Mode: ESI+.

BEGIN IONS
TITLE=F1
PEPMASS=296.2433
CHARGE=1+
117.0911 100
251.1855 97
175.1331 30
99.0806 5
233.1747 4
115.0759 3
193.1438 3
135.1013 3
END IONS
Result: Tentatively CCOCC(C)OCC(C)OCC(C)OCC(C)O (C14H30O5, [M+NH4]+). (p = 0.62). It comes off at 2.6 min.
Peak assignments: 99.0806 = C6H11O+; 117.0911 = C6H13O2+; 233.1747 = C12H25O4+ (C2H9NO lost); 251.1855 = C12H27O5+ (C2H7N lost)
Structure candidates for C14H30O5 [M+NH4]+, most likely first: CCOCC(C)OCC(C)OCC(C)OCC(C)O, p=0.62; 2-[2-[2-(2-ethoxypropoxy)propoxy]propoxy]propan-1-ol, CCOC(C)COC(C)COC(C)COC(C)CO, p=0.06; not listed, p=0.32

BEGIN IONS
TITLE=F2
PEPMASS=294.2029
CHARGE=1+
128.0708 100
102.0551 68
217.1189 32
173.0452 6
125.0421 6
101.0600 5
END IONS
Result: Formula candidates: C12H28N3O5+ 0.53. The first would be C12H27N3O5 as [M+H]+. Assuming C12H28N3O5+: main product ions: 217.1189 C9H17N2O4+, 128.0708 C6H10NO2+, 102.0551 C4H8NO2+, 101.0600 C5H9O2+. It comes off at 2.9 min.

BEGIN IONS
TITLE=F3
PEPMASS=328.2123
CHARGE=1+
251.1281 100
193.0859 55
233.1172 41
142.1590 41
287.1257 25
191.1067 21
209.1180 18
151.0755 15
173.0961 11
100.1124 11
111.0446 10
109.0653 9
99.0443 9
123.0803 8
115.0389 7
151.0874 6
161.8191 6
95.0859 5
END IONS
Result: Tentative composition C17H30NO5+. (p = 0.81). It comes off at 3.2 min.
Peak assignments: 95.0859 = C7H11+; 99.0443 = C5H7O2+; 100.1124 = C6H14N+; 109.0653 = C7H9O+; 111.0446 = C6H7O2+; 115.0389 = C5H7O3+; 123.0803 = C8H11O+; 142.1590 = C9H20N+; 151.0755 = C9H11O2+; 173.0961 = C12H13O+; 209.1180 = C12H17O3+; 233.1172 = C14H17O3+ (C3H13NO2 lost); 251.1281 = C14H19O4+ (C3H11NO lost)

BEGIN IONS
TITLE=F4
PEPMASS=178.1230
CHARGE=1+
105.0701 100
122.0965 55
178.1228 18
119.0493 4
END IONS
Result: Likely N-Phenethylpropionamide, CCC(=O)NCCc1ccccc1 (C11H15NO, [M+H]+). (p = 0.77). It comes off at 3.1 min.
Peak assignments: 105.0701 = C8H9+ (C3H7NO lost); 122.0965 = C8H12N+ (C3H4O lost); 178.1228 = C11H16NO+ (precursor)
Structure candidates for C11H15NO [M+H]+, most likely first: N-Phenethylpropionamide, CCC(=O)NCCc1ccccc1, p=0.77; not listed, p=0.23

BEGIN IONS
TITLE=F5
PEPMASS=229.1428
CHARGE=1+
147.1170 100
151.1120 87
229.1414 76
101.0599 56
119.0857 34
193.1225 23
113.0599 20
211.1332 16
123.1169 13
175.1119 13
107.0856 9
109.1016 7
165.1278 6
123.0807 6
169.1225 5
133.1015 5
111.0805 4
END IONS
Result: Losses from the precursor: H2O to 211.1332, 2 H2O to 193.1225, 3 H2O to 175.1119. Small ions: 165.1278 C11H17O+, 151.1120 C10H15O+, 123.1169 C9H15+, 123.0807 C8H11O+, 113.0599 C6H9O2+, 109.1016 C8H13+, 107.0856 C8H11+, 101.0599 C5H9O2+. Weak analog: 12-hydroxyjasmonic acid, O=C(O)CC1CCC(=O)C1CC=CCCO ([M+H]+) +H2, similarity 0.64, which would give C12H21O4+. It comes off at 2.6 min.

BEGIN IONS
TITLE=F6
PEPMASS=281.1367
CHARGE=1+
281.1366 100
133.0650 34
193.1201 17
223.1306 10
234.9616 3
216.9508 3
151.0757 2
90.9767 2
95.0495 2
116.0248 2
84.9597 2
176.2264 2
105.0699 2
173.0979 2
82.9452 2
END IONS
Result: Small ions: 151.0757 C9H11O2+, 105.0699 C8H9+, 95.0495 C6H7O+. It comes off at 3.0 min.

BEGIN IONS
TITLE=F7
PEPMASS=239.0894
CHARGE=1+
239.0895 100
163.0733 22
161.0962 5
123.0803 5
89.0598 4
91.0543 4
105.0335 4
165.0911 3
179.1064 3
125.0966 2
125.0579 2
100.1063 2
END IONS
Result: Tentative composition C10H16NaO5+. (p = 0.51). It comes off at 2.7 min.
Peak assignments: 89.0598 = C4H9O2+; 91.0543 = C7H7+; 105.0335 = C7H5O+; 123.0803 = C8H11O+; 125.0579 = C5H10NaO2+; 125.0966 = C8H13O+; 163.0733 = C8H12NaO2+ (C2H4O3 lost); 165.0911 = C10H13O2+ (H3NaO3 lost); 239.0895 = C10H16NaO5+ (precursor)

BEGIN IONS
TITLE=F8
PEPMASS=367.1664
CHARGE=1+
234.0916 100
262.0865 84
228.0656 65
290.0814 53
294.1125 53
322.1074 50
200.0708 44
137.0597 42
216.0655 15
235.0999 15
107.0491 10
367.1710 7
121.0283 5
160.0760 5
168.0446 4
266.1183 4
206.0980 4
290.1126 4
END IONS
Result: Small ions: 107.0491 C7H7O+. Formula candidates: C21H23N2O4+ 0.31. It comes off at 3.4 min.

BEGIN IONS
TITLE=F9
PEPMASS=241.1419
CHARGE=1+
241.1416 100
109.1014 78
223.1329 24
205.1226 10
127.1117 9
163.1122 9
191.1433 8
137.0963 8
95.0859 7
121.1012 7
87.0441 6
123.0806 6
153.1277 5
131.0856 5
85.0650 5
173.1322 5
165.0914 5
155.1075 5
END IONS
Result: Small ions: 173.1322 C13H17+, 165.0914 C10H13O2+, 163.1122 C11H15O+, 153.1277 C10H17O+, 137.0963 C9H13O+, 127.1117 C8H15O+, 123.0806 C8H11O+, 121.1012 C9H13+, 109.1014 C8H13+, 95.0859 C7H11+, 87.0441 C4H7O2+, 85.0650 C5H9O+. It comes off at 3.1 min.

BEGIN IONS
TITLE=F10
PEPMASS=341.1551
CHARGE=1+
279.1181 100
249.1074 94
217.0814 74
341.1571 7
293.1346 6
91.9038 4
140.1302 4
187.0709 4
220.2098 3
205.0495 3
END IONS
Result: Likely formula C11H22N6O5 ([M+Na]+, ion C11H22N6NaO5+). (p = 0.77). It comes off at 2.5 min.
Peak assignments: 217.0814 = C8H13N2O5+; 249.1074 = C8H14N6NaO2+ (C3H8O3 lost); 279.1181 = C9H16N6NaO3+ (C2H6O2 lost); 293.1346 = C10H18N6NaO3+ (CH4O2 lost); 341.1571 = C11H22N6NaO5+ (precursor)
Structure candidates for C11H22N6O5 [M+Na]+, most likely first: COCNc1nc(N(CO)COC)nc(N(CO)COC)n1, p=0.20; COCN(CO)c1nc(NCO)nc(N(COC)COC)n1, p=0.17; not listed, p=0.63

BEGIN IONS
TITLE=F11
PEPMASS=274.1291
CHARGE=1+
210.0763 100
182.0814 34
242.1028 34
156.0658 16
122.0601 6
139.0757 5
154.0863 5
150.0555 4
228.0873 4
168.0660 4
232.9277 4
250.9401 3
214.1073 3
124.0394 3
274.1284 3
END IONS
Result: Likely formula C12H19NO6 ([M+H]+, ion C12H20NO6+). (p = 0.79). It comes off at 3.0 min.
Peak assignments: 122.0601 = C7H8NO+; 139.0757 = C8H11O2+; 150.0555 = C8H8NO2+; 154.0863 = C8H12NO2+; 156.0658 = C7H10NO3+; 168.0660 = C8H10NO3+; 182.0814 = C9H12NO3+ (C3H8O3 lost); 210.0763 = C10H12NO4+ (C2H8O2 lost); 228.0873 = C10H14NO5+ (C2H6O lost); 242.1028 = C11H16NO5+ (CH4O lost); 274.1284 = C12H20NO6+ (precursor)

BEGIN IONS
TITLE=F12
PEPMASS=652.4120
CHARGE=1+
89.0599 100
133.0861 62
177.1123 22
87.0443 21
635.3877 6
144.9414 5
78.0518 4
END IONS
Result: Likely HO-PEG14-OH, OCCOCCOCCOCCOCCOCCOCCOCCOCCOCCOCCOCCOCCOCCO (C28H58O15, [M+NH4]+). (p = 0.85). It comes off at 2.7 min.
Peak assignments: 87.0443 = C4H7O2+; 89.0599 = C4H9O2+; 133.0861 = C6H13O3+; 177.1123 = C8H17O4+; 635.3877 = C28H59O15+ (NH3 lost)
Structure candidates for C28H58O15 [M+NH4]+, most likely first: HO-PEG14-OH, OCCOCCOCCOCCOCCOCCOCCOCCOCCOCCOCCOCCOCCOCCO, p=0.85; not listed, p=0.15

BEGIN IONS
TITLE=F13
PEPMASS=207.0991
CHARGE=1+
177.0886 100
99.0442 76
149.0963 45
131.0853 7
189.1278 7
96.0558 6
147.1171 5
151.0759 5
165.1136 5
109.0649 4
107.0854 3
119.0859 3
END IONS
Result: Likely formula C12H14O3 ([M+H]+, ion C12H15O3+). (p = 0.74). It comes off at 3.1 min.
Peak assignments: 99.0442 = C5H7O2+; 131.0853 = C10H11+ (C2H4O3 lost); 149.0963 = C10H13O+ (C2H2O2 lost); 151.0759 = C9H11O2+ (C3H4O lost)

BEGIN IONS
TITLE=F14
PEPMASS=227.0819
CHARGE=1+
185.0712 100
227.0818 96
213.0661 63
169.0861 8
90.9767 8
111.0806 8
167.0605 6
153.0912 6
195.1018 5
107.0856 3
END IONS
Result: Tentatively methyl 9H-pyrido[3,4-b]indole-3-carboxylate, COC(=O)c1cc2c(cn1)[nH]c1ccccc12 (C13H10N2O2, [M+H]+). (p = 0.61). It comes off at 3.0 min.
Peak assignments: 167.0605 = C11H7N2+ (C2H4O2 lost); 185.0712 = C11H9N2O+ (C2H2O lost); 213.0661 = C12H9N2O2+ (CH2 lost); 227.0818 = C13H11N2O2+ (precursor)
Structure candidates for C13H10N2O2 [M+H]+, most likely first: methyl 9H-pyrido[3,4-b]indole-3-carboxylate, COC(=O)c1cc2c(cn1)[nH]c1ccccc12, p=0.61; COC(=O)c1nccc2c1[nH]c1ccccc12, p=0.12; not listed, p=0.27

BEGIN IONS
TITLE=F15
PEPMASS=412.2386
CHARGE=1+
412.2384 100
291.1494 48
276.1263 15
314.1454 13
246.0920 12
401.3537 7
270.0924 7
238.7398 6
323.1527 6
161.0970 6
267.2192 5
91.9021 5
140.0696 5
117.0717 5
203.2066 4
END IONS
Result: Likely formula C27H29N3O ([M+H]+, ion C27H30N3O+). (p = 0.79). It comes off at 2.7 min.
Peak assignments: 161.0970 = C11H13O+; 246.0920 = C17H12NO+; 270.0924 = C19H12NO+; 276.1263 = C18H16N2O+•; 291.1494 = C19H19N2O+; 412.2384 = C27H30N3O+ (precursor)
Structure candidates for C27H29N3O [M+H]+, most likely first: CCc1ccccc1NC(=O)C(C#N)=Cc1cc(C)n(-c2c(C)cccc2CC)c1C, p=0.11; CCc1cccc(C)c1-n1c(C)cc(C=C(C#N)C(=O)Nc2cc(C)cc(C)c2)c1C, p=0.08; CCc1cccc(C)c1-n1c(C)cc(C=C(C#N)C(=O)Nc2ccc(C)c(C)c2)c1C, p=0.08; CCc1ccc(NC(=O)C(C#N)=Cc2cc(C)n(-c3c(C)cccc3CC)c2C)cc1, p=0.08; CCc1cccc(C)c1-n1c(C)cc(C=C(C#N)C(=O)Nc2cccc(C)c2C)c1C, p=0.04; not listed, p=0.61

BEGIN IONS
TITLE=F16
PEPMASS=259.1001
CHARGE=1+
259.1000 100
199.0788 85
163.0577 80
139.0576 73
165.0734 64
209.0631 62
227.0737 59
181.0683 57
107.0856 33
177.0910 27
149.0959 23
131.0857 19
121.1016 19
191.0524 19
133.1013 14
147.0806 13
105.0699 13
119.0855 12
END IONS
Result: Likely formula C12H18O4S ([M+H]+, ion C12H19O4S+). (p = 0.84). It comes off at 3.3 min.
Peak assignments: 105.0699 = C8H9+; 107.0856 = C8H11+; 119.0855 = C9H11+; 121.1016 = C9H13+; 131.0857 = C10H11+; 133.1013 = C10H13+; 139.0576 = C8H11S+; 147.0806 = C10H11O+; 149.0959 = C10H13O+; 163.0577 = C10H11S+ (C2H8O4 lost); 165.0734 = C10H13S+ (C2H6O4 lost); 177.0910 = C11H13O2+ (CH6O2S lost); 181.0683 = C10H13OS+ (C2H6O3 lost); 191.0524 = C11H11OS+ (CH8O3 lost); 199.0788 = C10H15O2S+ (C2H4O2 lost); 209.0631 = C11H13O2S+ (CH6O2 lost); 227.0737 = C11H15O3S+ (CH4O lost); 259.1000 = C12H19O4S+ (precursor)

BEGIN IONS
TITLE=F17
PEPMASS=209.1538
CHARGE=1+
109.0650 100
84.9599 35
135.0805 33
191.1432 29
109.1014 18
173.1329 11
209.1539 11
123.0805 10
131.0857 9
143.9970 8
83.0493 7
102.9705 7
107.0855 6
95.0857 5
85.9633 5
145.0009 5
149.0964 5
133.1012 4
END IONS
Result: Likely formula C13H20O2 ([M+H]+, ion C13H21O2+). (p = 0.83). It comes off at 3.3 min.
Peak assignments: 83.0493 = C5H7O+; 95.0857 = C7H11+; 107.0855 = C8H11+; 109.0650 = C7H9O+; 109.1014 = C8H13+; 123.0805 = C8H11O+ (C5H10O lost); 131.0857 = C10H11+ (C3H10O2 lost); 133.1012 = C10H13+ (C3H8O2 lost); 135.0805 = C9H11O+ (C4H10O lost); 149.0964 = C10H13O+ (C3H8O lost); 173.1329 = C13H17+ (2 H2O lost); 191.1432 = C13H19O+ (H2O lost); 209.1539 = C13H21O2+ (precursor)

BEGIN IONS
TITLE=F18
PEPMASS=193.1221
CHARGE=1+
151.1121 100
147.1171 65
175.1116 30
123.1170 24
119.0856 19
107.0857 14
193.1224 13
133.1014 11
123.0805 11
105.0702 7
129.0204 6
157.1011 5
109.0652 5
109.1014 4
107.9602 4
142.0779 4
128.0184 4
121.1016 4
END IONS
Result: Tentative composition C12H17O2+. This spectrum alone may not be enough to confirm it. (p = 0.54). It comes off at 2.6 min.
Peak assignments: 105.0702 = C8H9+ (C4H8O2 lost); 107.0857 = C8H11+ (C4H6O2 lost); 109.0652 = C7H9O+ (C5H8O lost); 109.1014 = C8H13+ (C4H4O2 lost); 119.0856 = C9H11+ (C3H6O2 lost); 123.0805 = C8H11O+ (C4H6O lost); 123.1170 = C9H15+ (C3H2O2 lost); 133.1014 = C10H13+ (C2H4O2 lost); 147.1171 = C11H15+ (CH2O2 lost); 151.1121 = C10H15O+ (C2H2O lost); 157.1011 = C12H13+ (2 H2O lost); 175.1116 = C12H15O+ (H2O lost); 193.1224 = C12H17O2+ (precursor)

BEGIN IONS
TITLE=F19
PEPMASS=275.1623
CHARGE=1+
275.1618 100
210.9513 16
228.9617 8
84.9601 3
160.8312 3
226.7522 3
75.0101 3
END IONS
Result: Tentative composition C15H24NaO3+. This ion alone may not settle the call. It comes off at 3.3 min.

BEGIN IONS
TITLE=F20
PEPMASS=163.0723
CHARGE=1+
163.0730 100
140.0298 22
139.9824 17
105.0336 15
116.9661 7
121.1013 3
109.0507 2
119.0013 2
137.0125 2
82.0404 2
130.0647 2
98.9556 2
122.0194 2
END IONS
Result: Small ions: 109.0507 C4H5N4+, 82.0404 C3H4N3+. It comes off at 3.1 min.

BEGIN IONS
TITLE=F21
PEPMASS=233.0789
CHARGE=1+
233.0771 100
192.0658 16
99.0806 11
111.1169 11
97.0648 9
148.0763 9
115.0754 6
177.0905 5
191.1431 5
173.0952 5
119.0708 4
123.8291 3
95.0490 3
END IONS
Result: Small ions: 119.0708 C5H11O3+, 115.0754 C6H11O2+, 99.0806 C6H11O+, 97.0648 C6H9O+, 95.0490 C6H7O+. It comes off at 3.2 min.

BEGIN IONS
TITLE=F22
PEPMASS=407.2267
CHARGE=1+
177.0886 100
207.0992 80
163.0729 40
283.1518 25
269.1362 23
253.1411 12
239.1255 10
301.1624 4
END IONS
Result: Likely formula C15H30N6O7 ([M+H]+, ion C15H31N6O7+). (p = 0.75). It comes off at 3.2 min.
Peak assignments: 163.0729 = C6H7N6+; 177.0886 = C7H9N6+; 207.0992 = C8H11N6O+; 301.1624 = C11H21N6O4+
Structure candidates for C15H30N6O7 [M+H]+, most likely first: COCOCN(COC)c1nc(N(CO)COC)nc(N(COC)COC)n1, p=0.49; not listed, p=0.51

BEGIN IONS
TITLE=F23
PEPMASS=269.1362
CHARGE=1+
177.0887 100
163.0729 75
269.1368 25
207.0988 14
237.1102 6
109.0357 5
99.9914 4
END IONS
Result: Formula candidates: C12H22NaO5+ 0.15. It comes off at 3.1 min.

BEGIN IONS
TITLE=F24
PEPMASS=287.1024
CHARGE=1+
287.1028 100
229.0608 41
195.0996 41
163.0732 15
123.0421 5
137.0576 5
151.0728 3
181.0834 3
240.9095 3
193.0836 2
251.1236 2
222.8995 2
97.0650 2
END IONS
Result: Formula candidates: C11H21NaO5P+ 0.09. It comes off at 2.7 min.

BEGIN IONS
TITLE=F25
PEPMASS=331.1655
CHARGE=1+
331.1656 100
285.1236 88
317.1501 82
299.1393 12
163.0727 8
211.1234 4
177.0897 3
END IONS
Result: Likely formula C18H22N2O4 ([M+H]+, ion C18H23N2O4+). (p = 0.74). It comes off at 3.1 min.
Peak assignments: 211.1234 = C14H15N2+; 285.1236 = C16H17N2O3+ (C2H6O lost); 299.1393 = C17H19N2O3+ (CH4O lost); 317.1501 = C17H21N2O4+ (CH2 lost); 331.1656 = C18H23N2O4+ (precursor)
Structure candidates for C18H22N2O4 [M+H]+, most likely first: CCOC(=O)C1=C(C)NC(C)=C(C(=O)OCC)C1c1ccccn1, p=0.27; not listed, p=0.73

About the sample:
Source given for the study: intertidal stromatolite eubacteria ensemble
Mass spectrometer: Q Exactive
Preparation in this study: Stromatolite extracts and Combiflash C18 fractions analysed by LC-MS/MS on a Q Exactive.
This injection: setting: intertidal pool
Data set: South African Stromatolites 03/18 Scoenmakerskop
